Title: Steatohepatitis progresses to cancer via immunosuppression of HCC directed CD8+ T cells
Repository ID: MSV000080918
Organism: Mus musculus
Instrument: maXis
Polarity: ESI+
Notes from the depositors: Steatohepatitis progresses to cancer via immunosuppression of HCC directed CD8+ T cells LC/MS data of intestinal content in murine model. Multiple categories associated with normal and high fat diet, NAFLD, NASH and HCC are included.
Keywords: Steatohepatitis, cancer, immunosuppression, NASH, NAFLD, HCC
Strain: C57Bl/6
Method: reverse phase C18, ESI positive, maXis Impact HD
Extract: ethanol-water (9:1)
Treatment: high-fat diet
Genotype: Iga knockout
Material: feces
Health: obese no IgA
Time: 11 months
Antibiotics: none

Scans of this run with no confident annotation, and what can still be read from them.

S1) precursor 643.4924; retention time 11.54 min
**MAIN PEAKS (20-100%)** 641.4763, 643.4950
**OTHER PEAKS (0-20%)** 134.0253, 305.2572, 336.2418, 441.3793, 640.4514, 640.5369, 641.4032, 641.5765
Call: Tentative composition C38H68NaO6+.

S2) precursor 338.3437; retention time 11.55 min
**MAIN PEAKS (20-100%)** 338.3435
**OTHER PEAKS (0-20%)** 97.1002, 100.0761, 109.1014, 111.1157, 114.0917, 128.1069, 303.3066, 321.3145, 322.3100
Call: Tentatively the lipid FA 22:1 amide (C22H43NO, [M+H]+). This scan alone may not settle the call. Confidence 0.65.
Peak formulas, by exact mass: 97.1002: C7H13+; 100.0761: C5H10NO+; 109.1014: C8H13+; 114.0917: C6H12NO+; 128.1069: C7H14NO+; 321.3145: C22H41O+ loss of NH3; 322.3100: C21H40NO+ loss of CH4; 338.3435: precursor

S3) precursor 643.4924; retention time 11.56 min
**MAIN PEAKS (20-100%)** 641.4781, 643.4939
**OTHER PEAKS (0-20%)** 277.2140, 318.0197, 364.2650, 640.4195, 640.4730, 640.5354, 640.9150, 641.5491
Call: Tentative composition C38H68NaO6+.

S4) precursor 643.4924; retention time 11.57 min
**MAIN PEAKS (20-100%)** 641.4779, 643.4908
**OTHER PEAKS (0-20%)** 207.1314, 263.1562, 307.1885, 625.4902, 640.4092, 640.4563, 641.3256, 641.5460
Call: Tentative composition C38H68NaO6+. This scan alone may not settle the call.

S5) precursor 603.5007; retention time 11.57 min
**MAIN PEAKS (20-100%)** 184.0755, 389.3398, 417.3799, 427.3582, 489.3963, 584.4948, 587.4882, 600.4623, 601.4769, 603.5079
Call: Unassigned.

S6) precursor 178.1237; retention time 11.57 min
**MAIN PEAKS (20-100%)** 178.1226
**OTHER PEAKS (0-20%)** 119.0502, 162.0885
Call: Tentative composition C11H16NO+. This scan alone may not settle the call. Confidence 0.80.
Peak formulas, by exact mass: 119.0502: C8H7O+ loss of C3H9N; 178.1226: precursor

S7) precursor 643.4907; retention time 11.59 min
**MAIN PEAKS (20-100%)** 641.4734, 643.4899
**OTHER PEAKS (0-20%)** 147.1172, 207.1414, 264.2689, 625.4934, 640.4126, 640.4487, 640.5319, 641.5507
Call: Tentative composition C38H68NaO6+. This scan alone may not settle the call.

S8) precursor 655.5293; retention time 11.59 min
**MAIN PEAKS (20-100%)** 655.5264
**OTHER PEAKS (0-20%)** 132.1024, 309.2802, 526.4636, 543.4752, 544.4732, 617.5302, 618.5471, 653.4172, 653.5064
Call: Tentative composition C42H71O5+. This scan alone may not settle the call.

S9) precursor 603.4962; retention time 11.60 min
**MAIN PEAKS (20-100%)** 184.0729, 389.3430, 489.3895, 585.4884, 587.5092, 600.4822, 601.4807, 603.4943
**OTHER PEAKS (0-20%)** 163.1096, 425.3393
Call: Ranked ion formulas (unconfirmed): C36H68NaO5+ (54% of fragment height).

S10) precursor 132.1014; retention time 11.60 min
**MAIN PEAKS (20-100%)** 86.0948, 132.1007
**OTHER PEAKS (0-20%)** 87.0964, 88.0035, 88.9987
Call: Tentative composition C6H14NO2+. This scan alone may not settle the call.

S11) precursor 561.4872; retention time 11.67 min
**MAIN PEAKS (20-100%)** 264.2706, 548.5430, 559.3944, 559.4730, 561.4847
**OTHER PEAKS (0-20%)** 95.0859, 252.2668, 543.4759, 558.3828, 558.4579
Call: Tentative composition C36H65O4+. This scan alone may not settle the call.

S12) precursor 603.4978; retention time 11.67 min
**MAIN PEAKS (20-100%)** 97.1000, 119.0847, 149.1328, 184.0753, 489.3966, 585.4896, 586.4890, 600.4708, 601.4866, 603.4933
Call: Fragments with one fitting formula: 149.1328 C11H17+, 119.0847 C9H11+.

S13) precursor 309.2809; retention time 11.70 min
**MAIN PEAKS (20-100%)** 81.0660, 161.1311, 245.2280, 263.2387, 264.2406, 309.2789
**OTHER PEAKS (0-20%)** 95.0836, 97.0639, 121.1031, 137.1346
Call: Ion formula C20H37O2+; adduct and structure open. This scan alone may not settle the call.

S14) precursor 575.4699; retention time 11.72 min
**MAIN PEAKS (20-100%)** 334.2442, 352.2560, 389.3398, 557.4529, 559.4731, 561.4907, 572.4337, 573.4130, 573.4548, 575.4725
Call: Tentative composition C36H63O5+.

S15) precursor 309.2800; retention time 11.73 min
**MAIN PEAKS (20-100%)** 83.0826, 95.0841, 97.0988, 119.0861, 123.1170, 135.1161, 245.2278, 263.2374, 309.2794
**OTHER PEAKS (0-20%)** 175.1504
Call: Ion formula C20H37O2+; adduct and structure open. This scan alone may not settle the call.

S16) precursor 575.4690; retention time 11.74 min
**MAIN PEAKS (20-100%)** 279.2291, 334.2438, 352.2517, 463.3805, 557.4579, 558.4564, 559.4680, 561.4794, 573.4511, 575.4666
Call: Tentative composition C36H63O5+.

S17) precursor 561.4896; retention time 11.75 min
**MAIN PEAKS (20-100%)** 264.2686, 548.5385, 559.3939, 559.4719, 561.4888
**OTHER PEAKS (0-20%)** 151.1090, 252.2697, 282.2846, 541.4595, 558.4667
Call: Tentative composition C36H65O4+.

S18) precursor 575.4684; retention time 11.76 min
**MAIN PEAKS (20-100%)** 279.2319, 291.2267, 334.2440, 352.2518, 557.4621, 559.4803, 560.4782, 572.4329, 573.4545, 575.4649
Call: Tentative composition C36H63O5+.

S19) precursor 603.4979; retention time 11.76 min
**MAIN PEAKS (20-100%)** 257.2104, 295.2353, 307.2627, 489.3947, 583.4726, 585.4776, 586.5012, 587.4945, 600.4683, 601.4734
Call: Tentative composition C38H67O5+. This scan alone may not settle the call. Much of the strong signal is not assigned to this ion.

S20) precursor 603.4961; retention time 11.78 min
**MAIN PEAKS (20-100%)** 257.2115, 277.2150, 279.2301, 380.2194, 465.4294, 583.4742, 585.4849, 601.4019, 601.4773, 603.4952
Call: Tentative composition C38H67O5+. This scan alone may not settle the call.

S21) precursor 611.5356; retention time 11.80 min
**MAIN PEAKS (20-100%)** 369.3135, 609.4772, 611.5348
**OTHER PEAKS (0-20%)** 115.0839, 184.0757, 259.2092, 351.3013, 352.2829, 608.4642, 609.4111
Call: No annotation.

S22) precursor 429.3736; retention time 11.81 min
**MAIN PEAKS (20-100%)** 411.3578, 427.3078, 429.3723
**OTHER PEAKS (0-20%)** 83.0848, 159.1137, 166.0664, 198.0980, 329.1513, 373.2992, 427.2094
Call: Tentative composition C29H49O2+.

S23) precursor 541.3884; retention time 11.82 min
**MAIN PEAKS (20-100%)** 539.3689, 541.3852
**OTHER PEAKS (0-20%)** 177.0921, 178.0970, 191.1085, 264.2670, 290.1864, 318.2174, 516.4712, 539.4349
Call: Not annotated.

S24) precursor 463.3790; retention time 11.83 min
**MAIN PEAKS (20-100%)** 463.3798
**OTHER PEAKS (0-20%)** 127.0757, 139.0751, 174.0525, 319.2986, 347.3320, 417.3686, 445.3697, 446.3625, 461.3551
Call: Ion formula C29H51O4+; adduct and structure open.

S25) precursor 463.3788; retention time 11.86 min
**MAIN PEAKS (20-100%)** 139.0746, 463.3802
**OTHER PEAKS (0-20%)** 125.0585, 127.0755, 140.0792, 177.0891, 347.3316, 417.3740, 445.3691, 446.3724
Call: Tentative composition C29H51O4+. This scan alone may not settle the call. Confidence 0.83.
Peak formulas, by exact mass: 127.0755: C7H11O2+; 139.0746: C8H11O2+; 347.3316: C24H43O+ loss of C5H8O3; 417.3740: C28H49O2+ loss of CH2O2; 445.3691: C29H49O3+ loss of H2O; 463.3802: precursor

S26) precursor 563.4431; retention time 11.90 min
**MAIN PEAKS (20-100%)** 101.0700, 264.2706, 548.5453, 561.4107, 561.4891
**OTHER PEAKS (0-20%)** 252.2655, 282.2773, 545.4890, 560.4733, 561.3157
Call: No annotation.

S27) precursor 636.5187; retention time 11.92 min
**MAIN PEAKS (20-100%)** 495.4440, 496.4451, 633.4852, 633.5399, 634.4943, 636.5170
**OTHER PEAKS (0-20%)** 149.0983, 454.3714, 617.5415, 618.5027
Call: Tentative composition C38H70NO6+. This scan alone may not settle the call.

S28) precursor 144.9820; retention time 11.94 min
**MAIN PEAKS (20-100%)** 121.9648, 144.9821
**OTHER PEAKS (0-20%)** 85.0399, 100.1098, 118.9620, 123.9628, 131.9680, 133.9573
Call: Tentative composition C2H7ClO3P+. Much of the strong signal is not assigned to this ion.

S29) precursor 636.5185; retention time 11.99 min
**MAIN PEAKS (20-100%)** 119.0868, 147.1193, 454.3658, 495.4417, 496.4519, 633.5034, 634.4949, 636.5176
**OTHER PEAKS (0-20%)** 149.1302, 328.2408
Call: Tentative composition C38H70NO6+. This scan alone may not settle the call.

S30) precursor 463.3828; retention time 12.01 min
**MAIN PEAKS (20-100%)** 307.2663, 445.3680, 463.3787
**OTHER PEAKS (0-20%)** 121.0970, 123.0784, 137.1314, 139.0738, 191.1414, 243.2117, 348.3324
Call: Fragments with one fitting formula: 121.0970 C4H13N2O2+.
